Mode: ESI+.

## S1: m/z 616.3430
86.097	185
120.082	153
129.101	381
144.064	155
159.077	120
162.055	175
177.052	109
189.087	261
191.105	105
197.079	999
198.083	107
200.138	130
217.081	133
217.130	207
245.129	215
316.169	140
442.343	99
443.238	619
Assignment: Small ions: 86.097 C5H12N+. No confident formula. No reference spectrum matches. Eluted at 5.4 min.

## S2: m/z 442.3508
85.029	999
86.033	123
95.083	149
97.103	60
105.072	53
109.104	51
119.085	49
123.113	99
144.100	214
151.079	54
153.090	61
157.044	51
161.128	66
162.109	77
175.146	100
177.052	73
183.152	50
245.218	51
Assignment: Best ion formula, uncertain: C25H48NO5+. A better scan would help confirm this. Eluted at 6.2 min.

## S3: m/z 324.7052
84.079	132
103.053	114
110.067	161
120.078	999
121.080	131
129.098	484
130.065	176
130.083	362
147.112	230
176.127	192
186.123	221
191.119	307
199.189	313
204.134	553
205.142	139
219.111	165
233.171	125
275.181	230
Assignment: Small ions: 103.053 C8H7+, 84.079 C5H10N+. No confident formula. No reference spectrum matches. Eluted at 4.2 min.

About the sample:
Sample origin: Mus musculus
Instrument: maXis
Sample: extract: methanol-water (7:3); method: C18 reverse phase, ESI positive, maXis Impact HD; material: ileum; background: antibiotic treated (ampicillin, vancomycin, neomycin, metronidazole); health: healthy; treatment: gavage of phenylalanocholic, leucocholic and tyrosocholic acid mix
Study: Antibiotic Mice All Tissue
Tags: Antibiotics, Bile Acids, Mice tissue
